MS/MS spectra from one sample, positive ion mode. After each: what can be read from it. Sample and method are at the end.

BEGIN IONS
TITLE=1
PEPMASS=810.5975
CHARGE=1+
71.0860 7 C5H11+
85.1019 5 C6H13+
86.0968 25 C5H12N+
95.0856 8 C7H11+
111.8704 4
125.0002 6 C2H6O4P+
146.9816 29
184.0733 100
278.8698 5
347.7891 5
396.7752 5
462.5469 5
810.5943 41 precursor
END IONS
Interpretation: C46H85NO8P+; most likely C46H84NO8P as [M+H]+. No structure assigned. Class: Glycerophospholipids. This scan alone may not settle the call. Estimated probability 0.86. Eluted at 405 s.

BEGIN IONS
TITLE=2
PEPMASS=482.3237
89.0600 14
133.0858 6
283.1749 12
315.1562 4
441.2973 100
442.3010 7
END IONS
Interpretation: Tentative formulas, best first: C23H49NO7P+ 0.28. Eluted at 422 s.

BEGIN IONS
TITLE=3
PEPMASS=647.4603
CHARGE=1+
57.0708 20 C4H9+
91.0547 2 C7H7+
147.1172 22 C11H15+
161.1331 1 C12H17+
189.1642 2 C14H21+
235.0523 14
291.1150 14
347.1778 11
385.2292 2
403.2407 1 C24H36O3P+
441.2928 12
442.2950 2
591.3970 2 C38H56O3P+ (loss of C4H8)
647.4604 100 precursor
END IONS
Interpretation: Tentatively Irgafos 168, CC(C)(C)c1ccc(OP(Oc2ccc(C(C)(C)C)cc2C(C)(C)C)Oc2ccc(C(C)(C)C)cc2C(C)(C)C)c(C(C)(C)C)c1 (C42H63O3P, [M+H]+). Class: Benzene and substituted derivatives. Estimated probability 0.51. Eluted at 433 s.
Structure candidates for C42H63O3P [M+H]+, most likely first: Irgafos 168, CC(C)(C)c1ccc(OP(Oc2ccc(C(C)(C)C)cc2C(C)(C)C)Oc2ccc(C(C)(C)C)cc2C(C)(C)C)c(C(C)(C)C)c1, p=0.51 | tris(3,5-ditert-butylphenyl) phosphite, CC(C)(C)c1cc(OP(Oc2cc(C(C)(C)C)cc(C(C)(C)C)c2)Oc2cc(C(C)(C)C)cc(C(C)(C)C)c2)cc(C(C)(C)C)c1, p=0.07 | none of these, p=0.42

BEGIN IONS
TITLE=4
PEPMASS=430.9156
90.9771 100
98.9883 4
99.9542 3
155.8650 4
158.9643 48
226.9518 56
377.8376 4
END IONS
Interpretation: Likely salt cluster ion: C6H6O12Na7+. Estimated probability 0.84. Eluted at 408 s.

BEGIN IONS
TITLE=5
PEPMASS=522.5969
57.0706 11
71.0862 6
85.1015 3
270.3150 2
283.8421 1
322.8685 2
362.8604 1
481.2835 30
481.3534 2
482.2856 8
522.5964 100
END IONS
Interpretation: The ion is C36H76N+. Eluted at 414 s.

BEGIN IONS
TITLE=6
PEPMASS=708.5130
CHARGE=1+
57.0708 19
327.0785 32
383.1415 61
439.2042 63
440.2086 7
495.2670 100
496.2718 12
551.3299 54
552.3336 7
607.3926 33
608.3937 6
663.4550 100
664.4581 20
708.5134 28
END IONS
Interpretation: Tentative formulas, best first: C37H75NO9P+ 0.27. Precursor loses C2H7N to 663.4550. Eluted at 431 s.

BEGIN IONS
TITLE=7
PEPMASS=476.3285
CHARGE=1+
57.0707 16 C4H9+
235.0517 55
291.1142 60 C16H20O3P+ (loss of C12H27N)
347.1767 100 C20H28O3P+ (loss of C8H19N)
348.1796 4
403.2391 37 C24H36O3P+ (loss of C4H11N)
459.3017 55 C28H44O3P+ (loss of NH3)
END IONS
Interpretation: Tentatively bis(2,4-ditert-butylphenyl) hydrogen phosphite, CC(C)(C)c1ccc(OP(O)Oc2ccc(C(C)(C)C)cc2C(C)(C)C)c(C(C)(C)C)c1 (C28H43O3P, [M+NH4]+). Class: Benzene and substituted derivatives. Estimated probability 0.58. Eluted at 412 s.
Structure candidates for C28H43O3P [M+NH4]+, most likely first: bis(2,4-ditert-butylphenyl) hydrogen phosphite, CC(C)(C)c1ccc(OP(O)Oc2ccc(C(C)(C)C)cc2C(C)(C)C)c(C(C)(C)C)c1, p=0.58 | none of these, p=0.42

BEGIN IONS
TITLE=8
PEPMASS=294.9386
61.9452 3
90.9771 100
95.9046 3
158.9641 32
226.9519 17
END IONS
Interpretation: Reads as inorganic or metal-containing ion. Estimated probability 0.80. Eluted at 409 s.

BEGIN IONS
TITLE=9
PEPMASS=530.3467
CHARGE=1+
85.0649 12 C5H9O+
91.0544 13 C7H7+
105.0699 9 C8H9+
111.0733 8
111.0803 12 C7H11O+
127.0753 10 C7H11O2+
133.1008 100 C10H13+
149.0958 29 C10H13O+
153.0910 13 C9H13O2+
171.1014 23 C9H15O3+
189.1117 18 C9H17O4+
337.2019 10 C19H29O5+ (loss of C12H19NO)
485.2895 21 C29H41O6+ (loss of C2H7N)
530.3454 9 precursor
END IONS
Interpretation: C31H48NO6+; most likely C31H44O6 as [M+NH4]+. No structure assigned. Estimated probability 0.88. Eluted at 377 s.

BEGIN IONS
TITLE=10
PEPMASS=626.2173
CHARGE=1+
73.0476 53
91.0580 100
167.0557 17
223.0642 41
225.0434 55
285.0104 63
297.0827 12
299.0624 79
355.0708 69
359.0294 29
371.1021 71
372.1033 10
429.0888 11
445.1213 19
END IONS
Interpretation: Reads as siloxane background ion. Estimated probability 0.95. Eluted at 445 s.

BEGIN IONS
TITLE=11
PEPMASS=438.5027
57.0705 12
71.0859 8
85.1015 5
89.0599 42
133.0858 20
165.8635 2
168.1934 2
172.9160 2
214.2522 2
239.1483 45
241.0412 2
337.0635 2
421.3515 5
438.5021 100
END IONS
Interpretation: Unassigned. Eluted at 386 s.

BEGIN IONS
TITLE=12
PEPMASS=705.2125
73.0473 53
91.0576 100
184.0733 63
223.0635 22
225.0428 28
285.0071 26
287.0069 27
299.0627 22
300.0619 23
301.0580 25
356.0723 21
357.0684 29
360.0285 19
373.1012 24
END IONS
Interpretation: Unassigned. Eluted at 419 s.

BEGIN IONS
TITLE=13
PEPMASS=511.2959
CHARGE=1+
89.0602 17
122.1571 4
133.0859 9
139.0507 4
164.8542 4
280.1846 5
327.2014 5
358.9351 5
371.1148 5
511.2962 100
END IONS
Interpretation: The ion is C29H45NaO4P+. Another ion of the same compound would help confirm this. Eluted at 448 s.

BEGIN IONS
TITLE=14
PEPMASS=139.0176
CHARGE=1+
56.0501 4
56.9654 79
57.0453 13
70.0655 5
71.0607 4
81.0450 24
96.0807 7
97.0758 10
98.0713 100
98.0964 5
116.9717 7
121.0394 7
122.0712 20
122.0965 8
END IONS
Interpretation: Unknown. Eluted at 383 s.

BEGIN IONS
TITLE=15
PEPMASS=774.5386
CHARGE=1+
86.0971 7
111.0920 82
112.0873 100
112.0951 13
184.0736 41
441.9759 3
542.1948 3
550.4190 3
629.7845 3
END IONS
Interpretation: Unknown. Eluted at 442 s.

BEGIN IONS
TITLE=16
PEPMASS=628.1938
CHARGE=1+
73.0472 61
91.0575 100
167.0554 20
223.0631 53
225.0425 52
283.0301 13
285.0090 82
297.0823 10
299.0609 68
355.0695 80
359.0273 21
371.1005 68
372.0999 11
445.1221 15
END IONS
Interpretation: Reads as siloxane background ion. Estimated probability 0.95. Eluted at 395 s.

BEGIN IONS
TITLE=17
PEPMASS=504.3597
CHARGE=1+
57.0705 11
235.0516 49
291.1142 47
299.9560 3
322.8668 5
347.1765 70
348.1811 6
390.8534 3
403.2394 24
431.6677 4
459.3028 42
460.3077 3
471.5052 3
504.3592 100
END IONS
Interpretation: Precursor loses C2H7N to 459.3028. Eluted at 414 s.

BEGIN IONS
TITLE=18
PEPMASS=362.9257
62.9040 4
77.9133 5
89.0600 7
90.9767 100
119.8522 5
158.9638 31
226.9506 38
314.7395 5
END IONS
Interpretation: Reads as inorganic or metal-containing ion. Estimated probability 0.80. Eluted at 392 s.

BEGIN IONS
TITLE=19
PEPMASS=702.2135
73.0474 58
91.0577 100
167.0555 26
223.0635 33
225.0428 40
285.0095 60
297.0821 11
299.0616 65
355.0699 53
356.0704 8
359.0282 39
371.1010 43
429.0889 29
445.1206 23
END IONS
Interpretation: Reads as siloxane background ion. Estimated probability 0.95. Eluted at 418 s.

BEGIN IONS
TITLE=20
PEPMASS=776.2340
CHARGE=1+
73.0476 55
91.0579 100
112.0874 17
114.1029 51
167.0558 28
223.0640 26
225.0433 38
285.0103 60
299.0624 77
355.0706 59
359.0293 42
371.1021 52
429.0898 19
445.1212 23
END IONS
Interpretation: Reads as siloxane background ion. Estimated probability 0.95. Eluted at 437 s.

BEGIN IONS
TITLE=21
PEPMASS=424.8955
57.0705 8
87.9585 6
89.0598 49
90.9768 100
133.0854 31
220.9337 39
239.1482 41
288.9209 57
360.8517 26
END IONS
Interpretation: No annotation. Eluted at 393 s.

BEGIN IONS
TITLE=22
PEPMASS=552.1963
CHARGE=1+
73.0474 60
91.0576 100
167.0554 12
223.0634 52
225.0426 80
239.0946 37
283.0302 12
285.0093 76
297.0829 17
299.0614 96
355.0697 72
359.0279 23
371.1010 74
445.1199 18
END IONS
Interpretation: Reads as siloxane background ion. Estimated probability 0.95. Eluted at 427 s.

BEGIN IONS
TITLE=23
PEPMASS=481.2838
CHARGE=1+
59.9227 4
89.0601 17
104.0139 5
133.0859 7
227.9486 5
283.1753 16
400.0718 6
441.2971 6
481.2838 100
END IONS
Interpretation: The ion is C28H43NaO3P+. Another ion of the same compound would help confirm this. Eluted at 412 s.

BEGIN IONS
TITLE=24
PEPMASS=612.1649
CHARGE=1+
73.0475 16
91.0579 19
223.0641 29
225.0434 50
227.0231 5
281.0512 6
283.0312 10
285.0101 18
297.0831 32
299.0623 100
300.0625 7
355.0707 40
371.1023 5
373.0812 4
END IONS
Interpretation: Reads as siloxane background ion. Estimated probability 0.95. Eluted at 429 s.

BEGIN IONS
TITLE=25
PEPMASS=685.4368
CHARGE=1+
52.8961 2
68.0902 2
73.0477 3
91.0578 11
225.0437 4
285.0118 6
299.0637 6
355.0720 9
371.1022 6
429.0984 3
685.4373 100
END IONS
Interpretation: Reads as siloxane background ion. Estimated probability 0.95. Eluted at 437 s.

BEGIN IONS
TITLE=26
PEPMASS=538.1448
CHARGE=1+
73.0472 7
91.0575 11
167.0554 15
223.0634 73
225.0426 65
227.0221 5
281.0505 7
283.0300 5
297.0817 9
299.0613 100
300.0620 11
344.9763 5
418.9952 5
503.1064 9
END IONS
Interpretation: Reads as siloxane background ion. Estimated probability 0.95. Eluted at 408 s.

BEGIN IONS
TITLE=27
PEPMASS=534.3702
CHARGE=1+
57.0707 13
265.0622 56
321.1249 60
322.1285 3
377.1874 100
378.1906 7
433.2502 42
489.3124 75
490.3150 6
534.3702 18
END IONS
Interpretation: Tentative formulas, best first: C31H53NO4P+ 0.64. The first would be C31H52NO4P as [M+H]+. Assuming C31H53NO4P+: peaks explained: 489.3124 C29H46O4P+, 433.2502 C25H38O4P+, 377.1874 C21H30O4P+, 321.1249 C17H22O4P+, 57.0707 C4H9+. Precursor loses C2H7N to 489.3124. Eluted at 411 s.

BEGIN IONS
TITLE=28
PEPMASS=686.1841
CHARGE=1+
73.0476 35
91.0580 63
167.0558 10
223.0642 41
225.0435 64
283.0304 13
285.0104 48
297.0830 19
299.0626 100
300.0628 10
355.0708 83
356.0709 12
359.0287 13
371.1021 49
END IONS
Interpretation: Reads as siloxane background ion. Estimated probability 0.95. Eluted at 449 s.

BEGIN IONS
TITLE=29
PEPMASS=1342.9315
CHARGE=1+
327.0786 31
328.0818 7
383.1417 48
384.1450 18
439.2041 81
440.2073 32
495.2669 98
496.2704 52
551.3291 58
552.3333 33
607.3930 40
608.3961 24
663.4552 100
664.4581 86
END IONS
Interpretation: The ion is C84H130NO8P2+. Another ion of the same compound would help confirm this. Eluted at 437 s.

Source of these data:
Species: Homo sapiens
Material: cancer cell extract
Treatment: erlotinib
Method: positive mode LC-MS, Q Exactive
Study: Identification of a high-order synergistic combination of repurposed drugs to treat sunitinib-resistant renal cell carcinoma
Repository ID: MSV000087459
